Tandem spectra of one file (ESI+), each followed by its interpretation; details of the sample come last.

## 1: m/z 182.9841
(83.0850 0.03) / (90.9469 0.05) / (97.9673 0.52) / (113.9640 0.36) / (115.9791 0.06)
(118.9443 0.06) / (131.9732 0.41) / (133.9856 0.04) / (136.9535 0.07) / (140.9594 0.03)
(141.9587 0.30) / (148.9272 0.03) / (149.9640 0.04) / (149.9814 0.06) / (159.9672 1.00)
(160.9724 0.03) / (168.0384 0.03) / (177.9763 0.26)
Reads as inorganic or metal-containing ion. Estimated probability 0.80. Retention 1.0 min.

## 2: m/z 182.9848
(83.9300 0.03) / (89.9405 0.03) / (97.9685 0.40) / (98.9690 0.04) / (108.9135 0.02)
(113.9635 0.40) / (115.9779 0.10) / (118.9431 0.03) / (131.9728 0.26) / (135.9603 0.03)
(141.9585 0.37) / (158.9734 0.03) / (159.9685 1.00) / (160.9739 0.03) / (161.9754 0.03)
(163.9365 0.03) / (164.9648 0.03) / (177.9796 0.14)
Reads as inorganic or metal-containing ion. Estimated probability 0.80. Retention 1.0 min.

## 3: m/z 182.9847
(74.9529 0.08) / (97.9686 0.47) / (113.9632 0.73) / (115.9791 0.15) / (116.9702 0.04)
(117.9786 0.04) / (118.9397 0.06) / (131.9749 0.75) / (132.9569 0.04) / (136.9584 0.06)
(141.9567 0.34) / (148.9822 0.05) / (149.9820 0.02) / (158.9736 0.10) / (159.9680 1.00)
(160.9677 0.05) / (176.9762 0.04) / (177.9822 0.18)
Reads as inorganic or metal-containing ion. Estimated probability 0.80. Retention 1.0 min.

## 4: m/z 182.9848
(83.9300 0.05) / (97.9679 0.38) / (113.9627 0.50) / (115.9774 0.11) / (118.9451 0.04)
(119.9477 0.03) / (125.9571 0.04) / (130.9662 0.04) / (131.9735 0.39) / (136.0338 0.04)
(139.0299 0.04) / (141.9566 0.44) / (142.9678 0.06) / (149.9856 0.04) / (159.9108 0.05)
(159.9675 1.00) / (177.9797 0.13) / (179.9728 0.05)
Reads as inorganic or metal-containing ion. Estimated probability 0.80. Retention 1.1 min.

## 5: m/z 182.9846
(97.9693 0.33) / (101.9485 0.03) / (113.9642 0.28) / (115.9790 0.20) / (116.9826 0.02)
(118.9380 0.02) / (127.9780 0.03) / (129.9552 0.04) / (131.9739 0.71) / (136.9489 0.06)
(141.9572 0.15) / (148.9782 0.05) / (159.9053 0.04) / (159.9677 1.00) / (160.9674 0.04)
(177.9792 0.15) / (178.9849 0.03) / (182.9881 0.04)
Reads as inorganic or metal-containing ion. Estimated probability 0.80. Retention 1.1 min.

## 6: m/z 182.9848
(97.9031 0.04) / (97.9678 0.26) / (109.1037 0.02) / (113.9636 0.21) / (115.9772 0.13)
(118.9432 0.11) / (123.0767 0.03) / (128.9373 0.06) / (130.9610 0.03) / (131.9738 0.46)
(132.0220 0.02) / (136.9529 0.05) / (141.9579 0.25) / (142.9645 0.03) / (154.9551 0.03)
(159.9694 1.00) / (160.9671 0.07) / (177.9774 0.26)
Reads as inorganic or metal-containing ion. Estimated probability 0.80. Retention 1.1 min.

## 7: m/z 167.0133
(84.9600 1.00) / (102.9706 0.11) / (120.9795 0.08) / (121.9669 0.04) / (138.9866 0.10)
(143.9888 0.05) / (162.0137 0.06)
Reads as inorganic or metal-containing ion. Estimated probability 0.80. Retention 1.2 min.

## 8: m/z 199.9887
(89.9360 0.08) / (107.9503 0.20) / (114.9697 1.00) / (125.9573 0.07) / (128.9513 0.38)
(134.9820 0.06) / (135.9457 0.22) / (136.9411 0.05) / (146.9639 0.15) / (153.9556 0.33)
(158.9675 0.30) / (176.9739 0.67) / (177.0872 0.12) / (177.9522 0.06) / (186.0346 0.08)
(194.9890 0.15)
Reads as inorganic or metal-containing ion. A better scan would help confirm this. Estimated probability 0.78. Retention 1.2 min.

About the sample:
MS platform: maXis
Sample: method: RP C18 LC-MS/MS positive, maXis qTOF; run type: blank
Dataset: AMG 500 antibiotics 09222016
Tags: Fecal, American Gut, antibiotic
